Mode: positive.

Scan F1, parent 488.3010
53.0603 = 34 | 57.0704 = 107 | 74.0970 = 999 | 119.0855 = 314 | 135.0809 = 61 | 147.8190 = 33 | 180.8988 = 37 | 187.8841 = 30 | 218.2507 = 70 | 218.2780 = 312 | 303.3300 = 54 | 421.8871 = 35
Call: Tentative composition C28H42NO6+. A better scan would help confirm this. tR 322 s.
Assigned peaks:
57.0704 = C4H9+
74.0970 = C4H12N+
119.0855 = C9H11+
135.0809 = C9H11O+

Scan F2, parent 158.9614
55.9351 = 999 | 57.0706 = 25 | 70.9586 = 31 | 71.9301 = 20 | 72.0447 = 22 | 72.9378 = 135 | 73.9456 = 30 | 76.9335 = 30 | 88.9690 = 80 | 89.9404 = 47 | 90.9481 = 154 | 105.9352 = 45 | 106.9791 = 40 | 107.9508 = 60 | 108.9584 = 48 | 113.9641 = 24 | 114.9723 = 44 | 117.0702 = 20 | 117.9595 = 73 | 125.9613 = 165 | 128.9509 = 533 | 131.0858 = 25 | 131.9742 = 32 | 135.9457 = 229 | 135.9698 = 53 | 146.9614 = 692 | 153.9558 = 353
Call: Reads as inorganic or metal-containing ion. tR 323 s.

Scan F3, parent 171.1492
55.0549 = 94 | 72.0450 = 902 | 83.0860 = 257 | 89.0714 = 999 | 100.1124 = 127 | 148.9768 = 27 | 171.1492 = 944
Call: Likely formula C9H18N2O ([M+H]+, ion C9H19N2O+). tR 328 s.
Possible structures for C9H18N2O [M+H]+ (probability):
3-Cyclohexyl-1,1-dimethylurea, CN(C)C(=O)NC1CCCCC1, p=0.28
other, p=0.72
Assigned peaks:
55.0549 = C4H7+
72.0450 = C3H6NO+ (C6H13N lost)
83.0860 = C6H11+ (C3H8N2O lost)
89.0714 = C3H9N2O+ (C6H10 lost)
100.1124 = C6H14N+ (C3H5NO lost)
171.1492 = C9H19N2O+ precursor

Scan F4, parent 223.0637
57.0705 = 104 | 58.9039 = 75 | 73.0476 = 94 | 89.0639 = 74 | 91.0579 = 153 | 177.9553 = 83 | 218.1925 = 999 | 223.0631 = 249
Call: Reads as metal adduct ion. A better scan would help confirm this. tR 330 s.

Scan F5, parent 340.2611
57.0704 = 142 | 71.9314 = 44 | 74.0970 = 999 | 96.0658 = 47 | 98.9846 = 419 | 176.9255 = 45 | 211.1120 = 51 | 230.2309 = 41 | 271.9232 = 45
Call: Small ions: 74.0970 C4H12N+, 57.0704 C4H9+. tR 334 s.

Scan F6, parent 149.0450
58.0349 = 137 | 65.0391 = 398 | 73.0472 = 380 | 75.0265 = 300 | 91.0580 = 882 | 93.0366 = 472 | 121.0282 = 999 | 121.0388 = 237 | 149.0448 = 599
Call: Small ions: 121.0282 C7H5O2+. tR 335 s.

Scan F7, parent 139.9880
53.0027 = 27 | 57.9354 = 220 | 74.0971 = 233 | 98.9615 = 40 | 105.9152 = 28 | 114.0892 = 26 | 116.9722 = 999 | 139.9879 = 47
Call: Reads as inorganic or metal-containing ion. A better scan would help confirm this. tR 336 s.

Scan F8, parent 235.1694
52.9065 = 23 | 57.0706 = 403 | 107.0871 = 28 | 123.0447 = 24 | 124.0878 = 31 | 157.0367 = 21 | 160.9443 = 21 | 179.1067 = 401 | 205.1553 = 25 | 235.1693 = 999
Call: [M+H]+ of C15H22O2, probably 3,5-Ditert-butyl-4-hydroxybenzaldehyde, CC(C)(C)c1cc(C=O)cc(C(C)(C)C)c1O. tR 340 s.
Possible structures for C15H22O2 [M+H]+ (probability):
3,5-Ditert-butyl-4-hydroxybenzaldehyde, CC(C)(C)c1cc(C=O)cc(C(C)(C)C)c1O, p=0.88
3,5-Di-tert-butylsalicylaldehyde, CC(C)(C)c1cc(C=O)c(O)c(C(C)(C)C)c1, p=0.06
other, p=0.06
Assigned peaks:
57.0706 = C4H9+
123.0447 = C7H7O2+
179.1067 = C11H15O2+ (C4H8 lost)
235.1693 = C15H23O2+ precursor

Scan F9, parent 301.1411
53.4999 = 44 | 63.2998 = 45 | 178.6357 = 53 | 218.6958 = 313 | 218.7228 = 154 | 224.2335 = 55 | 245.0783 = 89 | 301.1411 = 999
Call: Tentative composition C16H22NaO4+. A better scan would help confirm this. tR 350 s.

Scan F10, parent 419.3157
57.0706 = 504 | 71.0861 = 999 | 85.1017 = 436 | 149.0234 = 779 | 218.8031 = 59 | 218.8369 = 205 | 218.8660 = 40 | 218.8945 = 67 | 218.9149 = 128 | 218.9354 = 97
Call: Likely formula C26H42O4 ([M+H]+, ion C26H43O4+). Likely class: Benzene and substituted derivatives. tR 350 s.
Possible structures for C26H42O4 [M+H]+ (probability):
Diisononyl phthalate, CC(C)CCCCCCOC(=O)c1ccccc1C(=O)OCCCCCCC(C)C, p=0.30
Bis(3,5,5-trimethylhexyl) phthalate, CC(CCOC(=O)c1ccccc1C(=O)OCCC(C)CC(C)(C)C)CC(C)(C)C, p=0.05
bis(2,4-dimethylheptyl) benzene-1,2-dicarboxylate, CCCC(C)CC(C)COC(=O)c1ccccc1C(=O)OCC(C)CC(C)CCC, p=0.03
other, p=0.62
Assigned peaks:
57.0706 = C4H9+
71.0861 = C5H11+
85.1017 = C6H13+
149.0234 = C8H5O3+

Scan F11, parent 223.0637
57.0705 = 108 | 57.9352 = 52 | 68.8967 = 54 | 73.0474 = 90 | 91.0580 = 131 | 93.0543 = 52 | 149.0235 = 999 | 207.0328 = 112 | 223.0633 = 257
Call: Probably not a sample metabolite as such: calcium adduct ion, CaC10H15O3+. tR 350 s.

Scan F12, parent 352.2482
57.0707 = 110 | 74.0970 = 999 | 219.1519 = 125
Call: Composition C20H34NO4+; not identified further. tR 351 s.
Assigned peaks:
57.0707 = C4H9+
74.0970 = C4H12N+

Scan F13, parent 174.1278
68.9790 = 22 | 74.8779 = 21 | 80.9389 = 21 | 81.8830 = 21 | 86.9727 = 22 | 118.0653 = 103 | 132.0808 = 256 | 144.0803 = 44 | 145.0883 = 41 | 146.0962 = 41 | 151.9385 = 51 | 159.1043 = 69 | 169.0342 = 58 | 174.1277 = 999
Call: [M+H]+ of C12H15N, probably 2,2,4-Trimethyl-1,2-dihydroquinoline, CC1=CC(C)(C)Nc2ccccc21. tR 353 s.
Possible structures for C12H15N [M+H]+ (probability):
2,2,4-Trimethyl-1,2-dihydroquinoline, CC1=CC(C)(C)Nc2ccccc21, p=0.83
other, p=0.17
Assigned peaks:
118.0653 = C8H8N+ (C4H8 lost)
132.0808 = C9H10N+ (C3H6 lost)
144.0803 = C10H10N+ (C2H6 lost)
145.0883 = C10H11N+•
146.0962 = C10H12N+ (C2H4 lost)
159.1043 = C11H13N+•
174.1277 = C12H16N+ precursor

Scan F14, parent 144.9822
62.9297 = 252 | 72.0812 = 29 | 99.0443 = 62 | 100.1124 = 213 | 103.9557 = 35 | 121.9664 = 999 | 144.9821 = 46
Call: Reads as inorganic or metal-containing ion. tR 353 s.

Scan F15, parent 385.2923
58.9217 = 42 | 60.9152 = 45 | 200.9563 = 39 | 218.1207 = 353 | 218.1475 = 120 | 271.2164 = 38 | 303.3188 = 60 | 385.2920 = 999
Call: Composition C20H42NaO5+; not identified further. Another ion of the same compound would help confirm this. tR 354 s.

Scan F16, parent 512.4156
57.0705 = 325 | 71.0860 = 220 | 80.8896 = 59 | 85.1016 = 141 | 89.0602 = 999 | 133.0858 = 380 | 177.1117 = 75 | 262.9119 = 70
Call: Tentatively Dodecylheptaglycol, CCCCCCCCCCCCOCCOCCOCCOCCOCCOCCOCCO or a related isomer (C26H54O8, [M+NH4]+). Likely class: Organooxygen compounds. tR 354 s.
Possible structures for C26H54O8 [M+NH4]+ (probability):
Dodecylheptaglycol, CCCCCCCCCCCCOCCOCCOCCOCCOCCOCCOCCO, p=0.52
other, p=0.48
Assigned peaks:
57.0705 = C4H9+
71.0860 = C5H11+
85.1016 = C6H13+
89.0602 = C4H9O2+
133.0858 = C6H13O3+
177.1117 = C8H17O4+

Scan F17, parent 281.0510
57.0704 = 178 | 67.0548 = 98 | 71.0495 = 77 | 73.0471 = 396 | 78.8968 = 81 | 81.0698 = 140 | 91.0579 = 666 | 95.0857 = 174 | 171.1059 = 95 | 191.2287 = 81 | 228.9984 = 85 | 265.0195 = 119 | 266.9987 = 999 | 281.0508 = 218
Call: Reads as siloxane background ion. tR 356 s.

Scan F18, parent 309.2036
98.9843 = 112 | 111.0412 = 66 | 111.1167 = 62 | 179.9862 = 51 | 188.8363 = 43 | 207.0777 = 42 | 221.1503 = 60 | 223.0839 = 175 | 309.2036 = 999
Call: Tentative composition C16H30NaO4+. tR 359 s.

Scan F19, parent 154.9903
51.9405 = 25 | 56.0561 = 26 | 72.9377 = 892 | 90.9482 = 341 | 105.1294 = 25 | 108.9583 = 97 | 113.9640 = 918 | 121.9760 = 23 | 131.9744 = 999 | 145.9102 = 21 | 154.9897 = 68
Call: Reads as inorganic or metal-containing ion. tR 359 s.

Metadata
Organisms in the study include: Botrytis cinerea, Bacillus subtilis
Mass spectrometer: Q Exactive HF
Preparation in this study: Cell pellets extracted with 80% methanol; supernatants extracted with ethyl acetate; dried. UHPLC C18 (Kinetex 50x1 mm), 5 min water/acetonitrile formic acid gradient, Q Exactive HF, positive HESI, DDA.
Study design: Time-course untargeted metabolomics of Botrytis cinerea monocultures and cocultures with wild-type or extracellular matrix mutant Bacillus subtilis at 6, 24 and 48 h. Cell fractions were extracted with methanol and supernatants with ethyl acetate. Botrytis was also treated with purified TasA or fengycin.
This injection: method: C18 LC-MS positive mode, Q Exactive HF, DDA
Data set: Botrytis-Bacillus - Interaction
